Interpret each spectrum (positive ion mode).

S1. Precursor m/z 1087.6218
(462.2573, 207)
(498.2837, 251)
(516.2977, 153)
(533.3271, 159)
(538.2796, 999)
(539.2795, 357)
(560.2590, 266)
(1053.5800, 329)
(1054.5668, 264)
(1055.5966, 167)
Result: Precursor loses CH4O to 1055.5966. tR 4.8 min.

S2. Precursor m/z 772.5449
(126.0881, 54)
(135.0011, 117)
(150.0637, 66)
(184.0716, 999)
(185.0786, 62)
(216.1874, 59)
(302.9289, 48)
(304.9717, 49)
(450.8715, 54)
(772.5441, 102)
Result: Best ion formula, uncertain: C42H79NO9P+. (p = 0.73). tR 7.0 min.

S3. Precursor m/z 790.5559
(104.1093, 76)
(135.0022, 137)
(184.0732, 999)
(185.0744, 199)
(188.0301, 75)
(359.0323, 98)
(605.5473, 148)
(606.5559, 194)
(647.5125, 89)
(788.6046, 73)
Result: Likely the lipid PC 34:2;O2 (C42H80NO10P, [M+H]+). (p = 0.75). tR 7.3 min.
Annotated peaks: 605.5473 C39H73O4+; 606.5559 C35H77NO4P+; 647.5125 C40H72O4P+

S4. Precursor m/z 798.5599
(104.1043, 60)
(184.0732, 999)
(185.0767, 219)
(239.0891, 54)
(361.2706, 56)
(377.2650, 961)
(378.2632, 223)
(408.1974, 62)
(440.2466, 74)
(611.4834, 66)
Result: C44H81NO9P+; most likely C44H80NO9P as [M+H]+. No structure assigned. Class: Glycerophospholipids. (p = 0.81). tR 7.8 min.
Annotated peaks: 361.2706 C23H37O3+; 378.2632 C22H36NO4+

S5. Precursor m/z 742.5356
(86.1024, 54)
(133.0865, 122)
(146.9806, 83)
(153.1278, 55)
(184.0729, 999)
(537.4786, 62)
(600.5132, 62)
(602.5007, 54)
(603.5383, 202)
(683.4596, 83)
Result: C41H77NO8P+; most likely C41H76NO8P as [M+H]+. No structure assigned. Class: Glycerophospholipids. (p = 0.88). tR 8.2 min.
Annotated peaks: 153.1278 C10H17O+; 600.5132 C35H71NO4P+; 683.4596 C38H68O8P+

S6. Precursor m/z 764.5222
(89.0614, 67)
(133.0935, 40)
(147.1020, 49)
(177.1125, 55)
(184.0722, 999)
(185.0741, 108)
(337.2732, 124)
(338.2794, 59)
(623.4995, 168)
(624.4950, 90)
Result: Best ion formula, uncertain: C43H75NO8P+. A better scan would help confirm this. (p = 0.82). tR 8.5 min.
Annotated peaks: 147.1020 C7H15O3+; 337.2732 C21H37O3+

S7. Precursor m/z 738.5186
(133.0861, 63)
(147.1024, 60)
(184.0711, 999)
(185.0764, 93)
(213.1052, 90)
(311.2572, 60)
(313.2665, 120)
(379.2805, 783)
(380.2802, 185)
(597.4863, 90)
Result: By mass alone: 133.0861 C6H13O3+. tR 8.6 min.

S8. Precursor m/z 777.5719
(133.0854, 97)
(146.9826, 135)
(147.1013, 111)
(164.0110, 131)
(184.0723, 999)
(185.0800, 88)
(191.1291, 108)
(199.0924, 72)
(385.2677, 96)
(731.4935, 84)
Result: Best ion formula, uncertain: C41H82N2O9P+. tR 8.6 min.
Annotated peaks: 147.1013 C7H15O3+; 164.0110 C4H7NO4P+; 185.0800 C9H13O4+; 199.0924 C5H15N2O6+; 385.2677 C20H37N2O5+

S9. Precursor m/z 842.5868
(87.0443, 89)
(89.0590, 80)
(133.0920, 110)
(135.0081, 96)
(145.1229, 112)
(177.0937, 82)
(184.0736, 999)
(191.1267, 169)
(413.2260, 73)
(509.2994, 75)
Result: Best ion formula, uncertain: C46H85NO10P+. Class: Glycerophospholipids. (p = 0.84). tR 8.7 min.
Annotated peaks: 87.0443 C4H7O2+; 191.1267 C9H19O4+; 413.2260 C32H29+; 509.2994 C28H46O6P+

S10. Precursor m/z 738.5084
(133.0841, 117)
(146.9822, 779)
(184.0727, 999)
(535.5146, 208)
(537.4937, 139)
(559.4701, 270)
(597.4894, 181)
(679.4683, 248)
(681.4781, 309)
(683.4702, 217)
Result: Precursor loses C2H8NO4P to 597.4894. tR 8.7 min.

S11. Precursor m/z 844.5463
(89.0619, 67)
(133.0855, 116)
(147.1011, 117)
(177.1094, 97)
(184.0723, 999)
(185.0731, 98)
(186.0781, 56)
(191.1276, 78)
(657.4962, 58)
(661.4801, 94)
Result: C48H79NO9P+; most likely C48H78NO9P as [M+H]+. No structure assigned. Class: Glycerophospholipids. (p = 0.76). tR 8.8 min.
Annotated peaks: 147.1011 C7H15O3+; 191.1276 C9H19O4+; 657.4962 C41H70O4P+

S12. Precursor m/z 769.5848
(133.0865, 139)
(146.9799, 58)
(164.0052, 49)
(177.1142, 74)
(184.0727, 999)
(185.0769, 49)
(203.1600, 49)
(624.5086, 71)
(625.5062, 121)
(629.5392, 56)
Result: Best ion formula, uncertain: C43H82N2O7P+. This ion alone may not settle the call. (p = 0.55). tR 9.5 min.
Annotated peaks: 624.5086 C37H71NO4P+

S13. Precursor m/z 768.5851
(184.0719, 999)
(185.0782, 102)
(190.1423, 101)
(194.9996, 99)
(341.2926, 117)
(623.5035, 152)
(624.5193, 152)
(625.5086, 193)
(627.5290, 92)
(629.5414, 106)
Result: Best ion formula, uncertain: C44H83NO7P+. (p = 0.59). tR 10.0 min.
Annotated peaks: 190.1423 C9H20NO3+; 623.5035 C41H67O4+; 627.5290 C41H71O4+

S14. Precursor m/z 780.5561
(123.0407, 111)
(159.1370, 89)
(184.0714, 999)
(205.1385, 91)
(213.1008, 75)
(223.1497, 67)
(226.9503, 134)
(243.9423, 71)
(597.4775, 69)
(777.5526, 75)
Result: The ion is C44H79NO8P+. Class: Glycerophospholipids. A better scan would help confirm this. (p = 0.92). tR 10.3 min.
Annotated peaks: 159.1370 C9H19O2+

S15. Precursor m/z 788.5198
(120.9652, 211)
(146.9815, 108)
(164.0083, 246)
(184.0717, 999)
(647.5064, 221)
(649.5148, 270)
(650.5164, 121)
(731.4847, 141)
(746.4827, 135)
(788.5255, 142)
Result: Best ion formula, uncertain: C45H75NO8P+. Class: Glycerophospholipids. (p = 0.76). tR 10.4 min.
Annotated peaks: 649.5148 C43H69O4+; 731.4847 C42H70NO7P+•; 746.4827 C43H71O8P+•; 788.5255 C45H75NO8P+ (precursor)

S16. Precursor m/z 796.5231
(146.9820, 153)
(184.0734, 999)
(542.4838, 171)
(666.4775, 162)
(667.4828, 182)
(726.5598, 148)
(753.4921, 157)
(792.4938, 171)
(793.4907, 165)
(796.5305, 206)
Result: Best ion formula, uncertain: C45H76NNaO7P+. This ion alone may not settle the call. (p = 0.75). tR 13.2 min.
Annotated peaks: 146.9820 C2H5NaO4P+; 796.5305 C45H76NNaO7P+ (precursor)

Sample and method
Organism or sample type: Mus musculus
MS platform: maXis 4G
Study design: Mice were gavaged with vehicle or bile acids (glycocholic, taurocholic, a mix of novel phenylalanocholic, leucocholic and tyrosocholic acids, and PLT). Feces, blood and gut and liver tissues were sampled to follow bile acid metabolism and distribution.
Run details: treatment: glycocholic acid gavage; extract: methanol-water (7:3); material: gallbladder
Title: Bile acids gavage experiment
Repository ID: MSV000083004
